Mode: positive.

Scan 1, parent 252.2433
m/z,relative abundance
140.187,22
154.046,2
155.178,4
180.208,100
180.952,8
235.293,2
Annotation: The ion is C15H30N3+. A better scan would help confirm this. Much of the strong signal is not assigned to this ion. It comes off at 33.3 min.

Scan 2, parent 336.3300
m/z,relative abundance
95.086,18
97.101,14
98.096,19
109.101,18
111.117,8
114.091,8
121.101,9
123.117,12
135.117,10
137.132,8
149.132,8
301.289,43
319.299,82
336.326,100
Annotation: By mass alone: 135.117 C10H15+, 123.117 C9H15+, 121.101 C9H13+, 111.117 C8H15+, 109.101 C8H13+, 98.096 C6H12N+, 97.101 C7H13+, 95.086 C7H11+. No formula scored well. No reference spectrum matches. It comes off at 33.3 min.

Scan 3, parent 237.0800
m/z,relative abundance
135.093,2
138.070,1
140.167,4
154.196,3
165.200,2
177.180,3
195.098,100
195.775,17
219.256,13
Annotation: Best ion formula, uncertain: C10H13N4OS+. A better scan would help confirm this. Much of the strong signal is not assigned to this ion. It comes off at 33.4 min.

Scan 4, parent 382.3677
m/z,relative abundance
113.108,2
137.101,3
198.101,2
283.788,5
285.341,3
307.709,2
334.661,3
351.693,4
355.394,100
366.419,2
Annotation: Best ion formula, uncertain: C24H48NO2+. Much of the strong signal is not assigned to this ion. It comes off at 33.4 min.

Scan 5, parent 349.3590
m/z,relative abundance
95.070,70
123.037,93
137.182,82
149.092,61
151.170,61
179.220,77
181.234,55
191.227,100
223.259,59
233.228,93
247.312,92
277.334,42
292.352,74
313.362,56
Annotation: Best ion formula, uncertain: C23H45N2+. A better scan would help confirm this. Much of the strong signal is not assigned to this ion. It comes off at 33.4 min.

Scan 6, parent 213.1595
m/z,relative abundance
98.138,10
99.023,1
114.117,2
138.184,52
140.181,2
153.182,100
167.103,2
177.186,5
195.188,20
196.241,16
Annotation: The ion is C11H21N2O2+. A better scan would help confirm this. Much of the strong signal is not assigned to this ion. It comes off at 33.5 min.

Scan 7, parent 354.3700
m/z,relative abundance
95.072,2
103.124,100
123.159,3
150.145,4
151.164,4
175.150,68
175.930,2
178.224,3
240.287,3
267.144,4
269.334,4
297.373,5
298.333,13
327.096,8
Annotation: Best ion formula, uncertain: C23H48NO+. A better scan would help confirm this. Much of the strong signal is not assigned to this ion. It comes off at 33.5 min.

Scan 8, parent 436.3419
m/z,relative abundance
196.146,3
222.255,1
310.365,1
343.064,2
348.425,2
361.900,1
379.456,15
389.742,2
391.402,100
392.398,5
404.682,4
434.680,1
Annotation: Best ion formula, uncertain: C26H46NO4+. A better scan would help confirm this. Much of the strong signal is not assigned to this ion. It comes off at 33.5 min.

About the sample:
Sample origin: Homo sapiens
Mass spectrometer: LTQ Orbitrap Velos
Preparation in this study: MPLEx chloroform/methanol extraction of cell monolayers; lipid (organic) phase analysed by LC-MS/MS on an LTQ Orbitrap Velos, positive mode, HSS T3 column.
Sample: material: primary human airway epithelial cells; time: 36 h; method: lipidomics LC-MS/MS positive mode, HSS T3 column, LTQ Orbitrap Velos; treatment: mock infection
Dataset: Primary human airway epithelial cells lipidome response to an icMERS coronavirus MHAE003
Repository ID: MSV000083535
